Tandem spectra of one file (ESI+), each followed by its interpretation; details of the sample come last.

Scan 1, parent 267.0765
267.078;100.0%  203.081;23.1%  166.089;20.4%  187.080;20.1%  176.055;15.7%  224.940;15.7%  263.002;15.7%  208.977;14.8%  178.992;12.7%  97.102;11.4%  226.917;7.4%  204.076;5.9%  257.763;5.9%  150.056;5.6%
The ion is C10H16N2NaO3S+. This ion alone may not settle the call. tR 0.8 min.

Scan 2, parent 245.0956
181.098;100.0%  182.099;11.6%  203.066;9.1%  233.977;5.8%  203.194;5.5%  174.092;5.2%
The ion is C10H17N2O3S+. This scan alone may not settle the call. tR 0.8 min.

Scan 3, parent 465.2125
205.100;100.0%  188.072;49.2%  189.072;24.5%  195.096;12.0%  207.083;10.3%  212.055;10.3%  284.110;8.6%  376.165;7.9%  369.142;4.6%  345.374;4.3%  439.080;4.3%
Formula candidates: C25H29N4O5+ 0.10. tR 1.3 min.

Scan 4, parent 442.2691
230.115;100.0%  231.118;27.9%  244.126;27.9%  169.133;22.5% [C9H17N2O+]  214.091;16.8% [C7H12N5O3+]  213.160;15.4% [C11H21N2O2+]  232.116;14.6%  230.088;10.2% [C7H12N5O4+]  232.145;9.8% [C13H18N3O+]  133.063;9.0% [C9H9O+]  340.907;7.8%  252.900;7.4%  361.038;7.4%  363.101;4.5%
Ion C20H36N5O6+, likely [M+H]+ of C20H35N5O6; structure open. This scan alone may not settle the call. tR 1.7 min.

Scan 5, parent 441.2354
441.234;100.0% [C20H33N4O7+ (precursor)]  169.132;40.7% [C9H17N2O+]  197.125;26.6% [C5H17N4O4+]  326.172;24.5%  227.100;16.5%  229.121;11.7% [C15H17O2+]  220.950;10.2%  201.119;9.6%  245.130;9.0%  327.173;8.4%  228.109;7.6% [C7H18NO7+]  351.012;7.2%  380.171;6.7% [C19H26NO7+ (CH7N3 lost)]  329.136;6.6%
Ion C20H33N4O7+, likely [M+H]+ of C20H32N4O7; structure open. This scan alone may not settle the call. tR 1.8 min.

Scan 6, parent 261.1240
261.125;100.0% [C14H17N2O3+ (precursor)]  136.076;13.7% [C8H10NO+]  155.084;4.8% [C12H11+]  107.052;4.4%  188.109;4.4%  147.043;1.8% [C9H7O2+]  98.061;1.8% [C5H8NO+]  84.085;1.7%  154.076;1.5%  233.118;1.4%  244.160;1.1%  146.059;1.0% [C9H8NO+]  197.963;1.0%  197.136;0.8%
[M+H]+ of C14H16N2O3; probably cyclo(tyrosyl-prolyl), O=C1NC(Cc2ccc(O)cc2)C(=O)N2CCCC12 or a near isomer. Class: Carboxylic acids and derivatives. tR 1.9 min.
Structure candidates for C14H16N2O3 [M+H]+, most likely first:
82% cyclo(tyrosyl-prolyl), O=C1NC(Cc2ccc(O)cc2)C(=O)N2CCCC12
18% none of these

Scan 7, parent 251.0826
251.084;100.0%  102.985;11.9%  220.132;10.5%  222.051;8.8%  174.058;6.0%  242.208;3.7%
Ion formula probably C10H16N2NaO2S+. This ion alone may not settle the call. tR 2.1 min.

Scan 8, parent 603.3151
244.130;100.0%  197.128;13.1% [C10H17N2O2+]  160.102;11.9%  261.124;11.7%  341.185;10.6% [C20H25N2O3+]  263.084;10.4%  173.088;7.8%  294.044;7.6% [C10H8N5O6+]  331.084;7.6%  353.098;7.6%  316.003;7.3%  469.256;7.3%  408.230;7.1%  244.168;6.9% [C16H22NO+]
Tentatively CC(C)C(N)C(=O)N1CCCC1C(=O)NC(Cc1ccc(O)cc1)C(=O)N1CCCC1C(=O)NC(CCC(N)=O)C(=O)O or a related isomer (C29H42N6O8, [M+H]+). Class: Polypeptides. This scan alone may not settle the call. tR 2.2 min.
Structure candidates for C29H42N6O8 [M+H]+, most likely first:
60% CC(C)C(N)C(=O)N1CCCC1C(=O)NC(Cc1ccc(O)cc1)C(=O)N1CCCC1C(=O)NC(CCC(N)=O)C(=O)O
40% none of these

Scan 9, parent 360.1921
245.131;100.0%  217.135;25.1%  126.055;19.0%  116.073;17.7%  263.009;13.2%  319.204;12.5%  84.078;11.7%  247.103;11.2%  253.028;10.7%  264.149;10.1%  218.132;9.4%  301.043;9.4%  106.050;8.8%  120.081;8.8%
Ion formula probably C19H26N3O4+. This scan alone may not settle the call. tR 2.3 min.

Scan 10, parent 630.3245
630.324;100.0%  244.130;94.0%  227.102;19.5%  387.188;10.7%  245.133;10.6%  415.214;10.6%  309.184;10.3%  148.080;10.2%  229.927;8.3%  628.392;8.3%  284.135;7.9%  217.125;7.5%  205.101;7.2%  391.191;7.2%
Ion C30H44N7O8+, likely [M+H]+ of C30H43N7O8; structure open. This scan alone may not settle the call. tR 2.3 min.
Structure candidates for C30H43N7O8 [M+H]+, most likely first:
15% NCCCCC(NC(=O)C1CCC(=O)N1)C(=O)NC(Cc1ccccc1)C(=O)N1CCCC1C(=O)NC(CCC(N)=O)C(=O)O (in silico)
85% none of these

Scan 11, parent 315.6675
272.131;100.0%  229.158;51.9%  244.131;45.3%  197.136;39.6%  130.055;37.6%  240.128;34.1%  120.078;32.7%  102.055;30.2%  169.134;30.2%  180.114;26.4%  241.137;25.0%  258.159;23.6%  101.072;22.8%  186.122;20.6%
Fragments with one fitting formula: 102.055 C4H8NO2+, 101.072 C4H9N2O+. tR 2.4 min.

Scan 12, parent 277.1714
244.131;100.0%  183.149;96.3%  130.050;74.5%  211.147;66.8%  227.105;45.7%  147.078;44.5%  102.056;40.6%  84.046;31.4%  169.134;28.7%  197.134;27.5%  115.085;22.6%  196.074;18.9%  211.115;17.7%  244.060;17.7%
Fragments with one fitting formula: 115.085 C5H11N2O+, 102.056 C4H8NO2+. tR 2.5 min.

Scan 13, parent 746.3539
746.357;100.0% [C35H52N7O9S+ (precursor)]  244.170;37.9%  682.351;29.8%  217.129;23.6% [C8H17N4O3+]  488.287;14.5%  226.150;14.4% [C6H20N5O4+]  683.356;13.4%  219.142;9.1%  259.075;8.7%  475.208;7.0%  211.155;6.7% [C10H19N4O+]  245.174;6.6%  408.192;5.8%  328.115;5.3%
Ion C35H52N7O9S+, likely [M+H]+ of C35H51N7O9S; structure open. Class: Polypeptides. This scan alone may not settle the call. tR 2.5 min.
Structure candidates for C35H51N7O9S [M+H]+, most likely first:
18% CS(=O)CCC(NC(=O)C1CCC(=O)N1)C(=O)N1CCCC1C(=O)NC(Cc1ccccc1)C(=O)N1CCCC1C(=O)NC(CCCCN)C(=O)O (in silico)
82% none of these

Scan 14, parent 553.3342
245.113;100.0%  553.337;64.2% [C26H45N6O7+ (precursor)]  244.130;21.9%  187.098;15.3%  440.249;12.9%  246.116;11.8%  185.095;11.1% [C13H13O+]  228.921;10.8%  362.112;10.8%  197.130;9.3%  120.085;9.0%  211.148;9.0%  319.006;9.0%  256.099;8.1%
Ion formula probably C26H45N6O7+. This scan alone may not settle the call. tR 2.5 min.
Structure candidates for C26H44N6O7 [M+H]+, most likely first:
27% CC(C)CC(N)C(=O)N1CCCC1C(=O)NC(C(=O)N1CCCC1C(=O)NC(CCC(N)=O)C(=O)O)C(C)C
73% none of these

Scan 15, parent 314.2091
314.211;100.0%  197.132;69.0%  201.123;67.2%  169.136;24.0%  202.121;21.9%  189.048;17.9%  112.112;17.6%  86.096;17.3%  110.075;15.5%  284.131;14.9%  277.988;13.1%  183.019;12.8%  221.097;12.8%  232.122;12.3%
Ion formula probably C20H28NO2+. This spectrum alone may not be enough to confirm it. tR 2.5 min.

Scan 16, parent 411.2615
411.260;100.0% [C20H35N4O5+ (precursor)]  215.139;67.3% [C10H19N2O3+]  298.180;37.9% [C19H24NO2+]  197.132;21.7% [C15H17+]  216.143;14.7%  299.175;12.7% [C18H23N2O2+]  169.129;11.3%  181.088;10.0%  196.105;8.2%  118.085;7.8%  312.173;7.6%  393.186;7.2%  153.099;7.1%  251.105;7.1%
Ion C20H35N4O5+, likely [M+H]+ of C20H34N4O5; structure open. This scan alone may not settle the call. tR 2.5 min.

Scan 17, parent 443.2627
233.125;100.0%  251.133;32.6%  116.071;26.0% [C5H10NO2+]  110.072;18.9%  225.130;15.7% [C8H18N4NaO2+]  93.049;13.1%  248.151;12.6%  337.682;12.0%  117.077;11.5%  212.137;11.5%  120.085;11.3%  252.142;11.3%  417.179;11.0%  244.164;10.4%
The ion is C22H36N4NaO4+. This scan alone may not settle the call. tR 2.6 min.

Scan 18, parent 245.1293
245.130;100.0% [C14H17N2O2+ (precursor)]  120.082;15.0% [C8H10N+]  154.068;5.2%  154.053;2.8%  172.113;1.9% [C12H14N+ (C2H3NO2 lost)]  203.132;1.7%  200.213;1.0%
Tentatively cyclo(L-Phe-D-Pro), O=C1NC(Cc2ccccc2)C(=O)N2CCCC12 or a related isomer (C14H16N2O2, [M+H]+). Class: Carboxylic acids and derivatives. tR 2.7 min.
Structure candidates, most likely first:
61% cyclo(L-Phe-D-Pro), O=C1NC(Cc2ccccc2)C(=O)N2CCCC12 as [M+H]+
4% Prolylyphenylalanine, O=C(O)C(Cc1ccccc1)NC(=O)C1CCCN1 as [M+H-H2O]+
35% none of these

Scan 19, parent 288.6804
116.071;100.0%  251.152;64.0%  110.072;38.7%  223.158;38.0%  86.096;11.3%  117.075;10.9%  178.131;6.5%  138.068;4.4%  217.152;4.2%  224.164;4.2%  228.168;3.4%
Fragments with one fitting formula: 86.096 C5H12N+. tR 2.7 min.

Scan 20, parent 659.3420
245.114;100.0%  659.341;50.7% [C32H47N6O9+ (precursor)]  489.231;26.1%  268.165;22.8% [C13H22N3O3+]  246.133;18.4%  217.134;17.6% [C13H17N2O+]  657.323;14.1%  656.300;13.5%  415.240;10.0%  171.116;8.9% [C13H15+]  657.360;8.2%  331.157;8.0%  490.248;7.8%  248.143;7.0% [C18H18N+]
Tentatively CC(NC(=O)C(N)C(C)C)C(=O)N1CCCC1C(=O)NC(Cc1ccccc1)C(=O)N1CCCC1C(=O)NC(CCC(=O)O)C(=O)O or a related isomer (C32H46N6O9, [M+H]+). Class: Carboxylic acids and derivatives. This scan alone may not settle the call. tR 2.7 min.
Structure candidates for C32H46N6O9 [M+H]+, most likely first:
68% CC(NC(=O)C(N)C(C)C)C(=O)N1CCCC1C(=O)NC(Cc1ccccc1)C(=O)N1CCCC1C(=O)NC(CCC(=O)O)C(=O)O
32% none of these

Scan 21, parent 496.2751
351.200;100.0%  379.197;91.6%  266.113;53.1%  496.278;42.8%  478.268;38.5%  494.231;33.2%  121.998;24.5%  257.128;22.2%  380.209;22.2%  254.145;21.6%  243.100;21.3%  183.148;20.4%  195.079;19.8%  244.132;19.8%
Precursor loses H2O to 478.268. tR 2.8 min.

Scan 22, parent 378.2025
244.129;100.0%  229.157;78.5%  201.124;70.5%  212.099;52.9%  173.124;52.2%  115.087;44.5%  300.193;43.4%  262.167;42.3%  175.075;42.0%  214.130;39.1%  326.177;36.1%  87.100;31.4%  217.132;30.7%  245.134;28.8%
Fragments with one fitting formula: 115.087 C5H11N2O+. tR 2.9 min.

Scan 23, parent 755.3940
755.393;100.0% [C33H55N8O12+ (precursor)]  229.156;82.4%  212.108;67.9%  440.255;49.2%  244.128;33.8%  184.106;17.3%  213.101;15.7% [C13H13N2O+]  473.259;15.4%  753.459;14.7%  753.378;13.7%  173.134;12.8%  354.163;11.3%  201.125;10.6%  316.145;10.6%
Ion C33H55N8O12+, likely [M+H]+ of C33H54N8O12; structure open. This scan alone may not settle the call. tR 2.9 min.

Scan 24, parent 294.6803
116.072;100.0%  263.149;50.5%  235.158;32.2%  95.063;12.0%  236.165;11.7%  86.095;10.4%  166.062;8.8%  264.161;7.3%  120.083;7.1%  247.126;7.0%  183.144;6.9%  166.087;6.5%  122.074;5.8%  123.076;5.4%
Fragments with one fitting formula: 86.095 C5H12N+. tR 2.9 min.

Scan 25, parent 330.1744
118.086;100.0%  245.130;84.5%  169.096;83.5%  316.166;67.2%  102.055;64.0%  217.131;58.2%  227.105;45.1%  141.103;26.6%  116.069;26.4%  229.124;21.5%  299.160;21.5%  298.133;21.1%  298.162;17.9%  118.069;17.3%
Ion formula probably C16H28NO4S+. Some main peaks are unassigned, so the spectrum may be mixed. tR 3.0 min.

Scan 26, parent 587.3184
587.313;100.0% [C29H43N6O7+ (precursor)]  286.177;59.6%  183.151;35.7%  211.141;24.4%  127.089;17.1%  302.152;16.5%  155.083;15.8% [C7H11N2O2+]  229.157;15.3% [C16H21O+]  96.048;9.9%  284.139;8.7% [C16H18N3O2+]  197.094;8.0%  217.128;7.9% [C8H17N4O3+]  357.106;7.6% [C18H17N2O6+]  213.125;7.1%
Ion C29H43N6O7+, likely [M+H]+ of C29H42N6O7; structure open. This scan alone may not settle the call. tR 3.1 min.
Structure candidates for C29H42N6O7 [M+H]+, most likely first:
10% CC(C)CC(NC(=O)C1CCCN1C(=O)C(Cc1ccccc1)NC(=O)C1CCCN1C(=O)CN)C(=O)NCC(=O)O (in silico)
5% CCC(C)C(NC(=O)C1CCCN1C(=O)C(Cc1ccccc1)NC(=O)C1CCCN1C(=O)CN)C(=O)NCC(=O)O (in silico)
85% none of these

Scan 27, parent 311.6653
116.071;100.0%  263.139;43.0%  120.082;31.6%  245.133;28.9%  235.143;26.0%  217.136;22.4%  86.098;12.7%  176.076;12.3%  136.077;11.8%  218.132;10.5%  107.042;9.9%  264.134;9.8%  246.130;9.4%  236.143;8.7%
Fragments with one fitting formula: 86.098 C5H12N+. tR 3.2 min.

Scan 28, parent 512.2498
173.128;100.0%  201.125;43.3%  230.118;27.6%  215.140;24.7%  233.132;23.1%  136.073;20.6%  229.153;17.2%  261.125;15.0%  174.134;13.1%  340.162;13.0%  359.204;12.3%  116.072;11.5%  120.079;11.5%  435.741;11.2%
Fragments with one fitting formula: 116.072 C5H10NO2+. tR 3.3 min.

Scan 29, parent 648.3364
648.334;100.0% [C35H46N5O7+ (precursor)]  360.193;76.8%  213.123;74.6% [C10H17N2O3+]  217.135;70.1% [C13H17N2O+]  245.130;69.7%  289.159;63.1% [C21H21O+]  361.187;49.1%  162.088;45.8%  317.139;37.6%  533.257;36.2%  261.143;29.5% [C11H21N2O5+]  534.285;28.8%  185.168;27.7%  341.161;26.9%
Ion C35H46N5O7+, likely [M+H]+ of C35H45N5O7; structure open. This scan alone may not settle the call. tR 3.5 min.

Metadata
Source: Staphylococcus aureus
Instrument: maXis
Preparation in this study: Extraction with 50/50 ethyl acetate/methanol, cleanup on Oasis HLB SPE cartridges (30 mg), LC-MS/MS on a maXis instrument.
Run details: clinical group: atopic dermatitis; material: bacterial isolate extract; extract: ethyl acetate/methanol 50/50, SPE Oasis HLB
Dataset: Staphylococcus aureus with Solid Phase Extraction
Tags: metabolomics, LC-MS
Accession: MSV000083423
